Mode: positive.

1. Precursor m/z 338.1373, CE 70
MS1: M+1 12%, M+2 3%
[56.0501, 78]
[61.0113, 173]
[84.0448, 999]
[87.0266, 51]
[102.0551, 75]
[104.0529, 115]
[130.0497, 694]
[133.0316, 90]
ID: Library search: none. Tentative formulas, best first: C12H24N3O6S+, score 0.45. Low-mass fragments fit 130.0497 C5H8NO3+, 102.0551 C4H8NO2+, 84.0448 C4H6NO+, 56.0501 C3H6N+. Observed at 5.1 min.

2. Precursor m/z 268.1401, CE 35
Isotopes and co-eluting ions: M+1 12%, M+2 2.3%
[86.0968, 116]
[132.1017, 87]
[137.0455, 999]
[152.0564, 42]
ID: Ion C11H18N5O3+, likely [M+H]+ of C11H17N5O3; structure open. Observed at 4.4 min.
Fragment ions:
- 152.0564 C5H6N5O+
- 137.0455 C5H5N4O+
- 132.1017 C6H14NO2+
- 86.0968 C5H12N+

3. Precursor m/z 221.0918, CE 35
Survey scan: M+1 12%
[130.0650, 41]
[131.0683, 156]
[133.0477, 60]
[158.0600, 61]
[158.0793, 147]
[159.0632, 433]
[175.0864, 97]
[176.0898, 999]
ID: Ion formula probably C11H13N2O3+. Much of the strong signal is not assigned to this ion. Observed at 4.8 min.

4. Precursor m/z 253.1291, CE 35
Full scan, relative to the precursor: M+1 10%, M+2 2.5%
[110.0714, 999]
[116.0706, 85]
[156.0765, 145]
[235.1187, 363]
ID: [M+H]+ of C11H16N4O3; a weak lead is Histidylproline, NC(Cc1c[nH]cn1)C(=O)N1CCCC1C(=O)O or something close to it. Observed at 4.5 min.
Fragment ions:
- 235.1187 C11H15N4O2+ loss of H2O
- 156.0765 C6H10N3O2+ loss of C5H7NO
- 116.0706 C5H10NO2+
- 110.0714 C5H8N3+
Ranked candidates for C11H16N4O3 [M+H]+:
- Histidylproline, NC(Cc1c[nH]cn1)C(=O)N1CCCC1C(=O)O (27%)
- Pro-His, O=C(O)C(Cc1cnc[nH]1)NC(=O)C1CCCN1 (3%)
- something else (70%)

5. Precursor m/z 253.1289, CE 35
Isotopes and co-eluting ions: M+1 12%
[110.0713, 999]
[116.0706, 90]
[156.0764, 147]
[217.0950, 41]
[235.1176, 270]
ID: [M+H]+ of C11H16N4O3; a weak lead is Histidylproline, NC(Cc1c[nH]cn1)C(=O)N1CCCC1C(=O)O or something close to it. Observed at 5.0 min.
Fragment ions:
- 235.1176 C11H15N4O2+ loss of H2O
- 156.0764 C6H10N3O2+ loss of C5H7NO
- 116.0706 C5H10NO2+
- 110.0713 C5H8N3+
Ranked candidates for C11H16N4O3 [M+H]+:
- Histidylproline, NC(Cc1c[nH]cn1)C(=O)N1CCCC1C(=O)O (27%)
- Pro-His, O=C(O)C(Cc1cnc[nH]1)NC(=O)C1CCCN1 (3%)
- something else (70%)

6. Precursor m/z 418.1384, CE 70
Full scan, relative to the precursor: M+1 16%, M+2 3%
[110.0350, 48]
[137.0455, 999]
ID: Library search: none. Tentative formulas, best first: C23H20N3O5+, score 0.33. Observed at 5.1 min.

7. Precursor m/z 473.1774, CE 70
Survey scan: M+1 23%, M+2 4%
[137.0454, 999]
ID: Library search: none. No confident formula. Observed at 5.1 min.

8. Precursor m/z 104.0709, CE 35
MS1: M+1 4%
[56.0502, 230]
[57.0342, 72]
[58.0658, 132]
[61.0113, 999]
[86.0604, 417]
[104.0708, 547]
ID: Ion C4H10NO2+, likely [M+H]+ of C4H9NO2; structure open. Observed at 5.3 min.

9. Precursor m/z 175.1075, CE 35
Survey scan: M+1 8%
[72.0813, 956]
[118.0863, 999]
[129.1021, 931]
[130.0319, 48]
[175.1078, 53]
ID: Likely Gly-Val, CC(C)C(NC(=O)CN)C(=O)O or a close isomer (C7H14N2O3, [M+H]+). Observed at 5.0 min.
Fragment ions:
- 175.1078 C7H15N2O3+ precursor
- 129.1021 C6H13N2O+ loss of CH2O2
- 118.0863 C5H12NO2+ loss of C2H3NO
- 72.0813 C4H10N+
Ranked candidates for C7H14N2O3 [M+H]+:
- Gly-Val, CC(C)C(NC(=O)CN)C(=O)O (80%)
- something else (20%)

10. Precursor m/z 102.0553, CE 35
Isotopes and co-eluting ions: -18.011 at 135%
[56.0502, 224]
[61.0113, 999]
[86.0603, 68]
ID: Ion formula C4H8NO2+; adduct and structure open. Possibly formed in the source. Much of the strong signal is not assigned to this ion. Observed at 4.9 min.

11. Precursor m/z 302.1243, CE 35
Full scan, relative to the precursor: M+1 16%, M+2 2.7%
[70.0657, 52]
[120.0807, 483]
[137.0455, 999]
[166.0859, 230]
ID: Ion formula probably C14H16N5O3+. Observed at 4.3 min.
Fragment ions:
- 166.0859 C9H12NO2+
- 137.0455 C5H5N4O+
- 120.0807 C8H10N+
- 70.0657 C4H8N+

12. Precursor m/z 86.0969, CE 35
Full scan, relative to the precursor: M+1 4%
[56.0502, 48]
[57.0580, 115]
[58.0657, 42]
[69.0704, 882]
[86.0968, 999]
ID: Ion C5H12N+, likely [M+H]+ of C5H11N; structure open. Observed at 4.9 min.
Fragment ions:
- 86.0968 C5H12N+ precursor
- 69.0704 C5H9+ loss of NH3
- 58.0657 C3H8N+ loss of C2H4
- 56.0502 C3H6N+ loss of C2H6

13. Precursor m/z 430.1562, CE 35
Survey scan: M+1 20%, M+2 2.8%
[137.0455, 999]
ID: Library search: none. No confident formula. Observed at 4.9 min.

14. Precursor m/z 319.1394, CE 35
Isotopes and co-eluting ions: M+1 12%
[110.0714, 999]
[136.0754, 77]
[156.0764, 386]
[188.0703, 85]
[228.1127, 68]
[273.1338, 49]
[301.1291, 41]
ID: Likely YH dipeptide, NC(Cc1ccc(O)cc1)C(=O)NC(Cc1cnc[nH]1)C(=O)O or a close isomer (C15H18N4O4, [M+H]+). Observed at 4.7 min.
Fragment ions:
- 301.1291 C15H17N4O3+ loss of H2O
- 273.1338 C14H17N4O2+ loss of CH2O2
- 228.1127 C13H14N3O+ loss of C2H5NO3
- 188.0703 C11H10NO2+
- 156.0764 C6H10N3O2+
- 136.0754 C8H10NO+
- 110.0714 C5H8N3+
Ranked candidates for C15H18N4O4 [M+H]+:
- YH dipeptide, NC(Cc1ccc(O)cc1)C(=O)NC(Cc1cnc[nH]1)C(=O)O (75%)
- something else (25%)

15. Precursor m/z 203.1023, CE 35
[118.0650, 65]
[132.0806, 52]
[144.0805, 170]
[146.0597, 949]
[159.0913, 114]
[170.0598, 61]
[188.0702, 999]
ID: Ion formula probably C8H15N2O4+. Another ion of the same compound would help confirm this. Much of the strong signal is not assigned to this ion. Observed at 5.0 min.

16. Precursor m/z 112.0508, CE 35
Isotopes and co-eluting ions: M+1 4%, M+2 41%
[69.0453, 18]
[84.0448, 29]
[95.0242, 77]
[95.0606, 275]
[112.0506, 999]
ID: Ion formula C4H6N3O+; adduct and structure open. Observed at 5.4 min.

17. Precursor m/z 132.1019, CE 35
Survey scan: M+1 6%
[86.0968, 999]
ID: Ion C6H14NO2+, likely [M+H]+ of C6H13NO2; structure open. Observed at 5.3 min.
Fragment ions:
- 86.0968 C5H12N+ loss of CH2O2
Ranked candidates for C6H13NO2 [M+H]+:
- Leucine, CC(C)CC(N)C(=O)O (32%)
- Isoleucine, CCC(C)C(N)C(=O)O (8%)
- something else (60%)

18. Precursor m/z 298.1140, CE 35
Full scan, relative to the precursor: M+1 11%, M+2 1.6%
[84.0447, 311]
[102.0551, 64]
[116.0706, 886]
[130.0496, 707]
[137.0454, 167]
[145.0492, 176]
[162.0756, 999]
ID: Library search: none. No confident formula. Low-mass fragments fit 130.0496 C5H8NO3+, 116.0706 C5H10NO2+, 102.0551 C4H8NO2+, 84.0447 C4H6NO+. Observed at 4.5 min.

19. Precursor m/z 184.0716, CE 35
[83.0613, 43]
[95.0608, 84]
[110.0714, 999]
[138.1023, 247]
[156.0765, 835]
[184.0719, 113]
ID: [M+H]+ of C7H9N3O3, probably 2-formamido-3-(1H-imidazol-5-yl)propanoic acid, O=CNC(Cc1cnc[nH]1)C(=O)O. Observed at 5.5 min.
Fragment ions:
- 184.0719 C7H10N3O3+ precursor
- 156.0765 C6H10N3O2+ loss of CO
- 110.0714 C5H8N3+ histidine immonium
- 95.0608 C5H7N2+ loss of C2H3NO3
- 83.0613 C4H7N2+ (piece *Cc1cnc[nH]1)
Ranked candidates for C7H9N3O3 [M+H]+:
- 2-formamido-3-(1H-imidazol-5-yl)propanoic acid, O=CNC(Cc1cnc[nH]1)C(=O)O (73%)
- something else (27%)

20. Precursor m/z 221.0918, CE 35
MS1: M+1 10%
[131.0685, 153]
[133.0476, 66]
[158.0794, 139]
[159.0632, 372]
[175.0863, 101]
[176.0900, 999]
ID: Ion formula probably C11H13N2O3+. Much of the strong signal is not assigned to this ion. Observed at 4.4 min.

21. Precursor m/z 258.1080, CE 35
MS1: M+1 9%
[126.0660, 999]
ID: Ion formula C10H16N3O5+; adduct and structure open. This scan alone may not settle the call. Observed at 4.6 min.
Fragment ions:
- 126.0660 C5H8N3O+
Ranked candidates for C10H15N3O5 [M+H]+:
- 5-Methylcytidine, Cc1cn(C2OC(CO)C(O)C2O)c(=O)nc1N (27%)
- something else (73%)

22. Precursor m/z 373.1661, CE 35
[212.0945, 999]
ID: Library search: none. Tentative formulas, best first: C22H21N4O2+, score 0.10. Observed at 4.7 min.

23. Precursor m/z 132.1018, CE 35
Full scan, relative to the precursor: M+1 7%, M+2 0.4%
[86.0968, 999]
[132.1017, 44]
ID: Ion formula C6H14NO2+; adduct and structure open. This scan alone may not settle the call. Observed at 4.6 min.
Fragment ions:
- 132.1017 C6H14NO2+ precursor
- 86.0968 C5H12N+ loss of CH2O2
Ranked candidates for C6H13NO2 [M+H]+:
- Isoleucine, CCC(C)C(N)C(=O)O (25%)
- Leucine, CC(C)CC(N)C(=O)O (5%)
- something else (70%)

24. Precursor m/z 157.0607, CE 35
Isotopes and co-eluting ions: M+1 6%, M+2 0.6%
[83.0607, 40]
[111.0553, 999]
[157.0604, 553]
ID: [M+H]+ of C6H8N2O3, probably O=C(O)C(O)Cc1c[nH]cn1. Observed at 5.5 min.
Fragment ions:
- 157.0604 C6H9N2O3+ precursor
- 111.0553 C5H7N2O+ loss of CH2O2
- 83.0607 C4H7N2+ (piece *Cc1c[nH]cn1)
Ranked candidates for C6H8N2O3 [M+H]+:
- O=C(O)C(O)Cc1c[nH]cn1 (79%)
- something else (21%)

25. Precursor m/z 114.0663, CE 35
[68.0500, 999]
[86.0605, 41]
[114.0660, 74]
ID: Ion C4H8N3O+, likely [M+H]+ of C4H7N3O; structure open. The spectrum may be mixed. Observed at 5.5 min.

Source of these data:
Sample origin: Saccharomyces cerevisiae
Acquired on: Thermo Q Exactive Orbitrap
Genotype: wild type
Material: yeast cells
Medium: yeast Synthetic Complete Medium
Extract: 80% methanol
Project: A pathogenic role for histone H3 copper reductase activity in a yeast model of Friedreich’s Ataxia
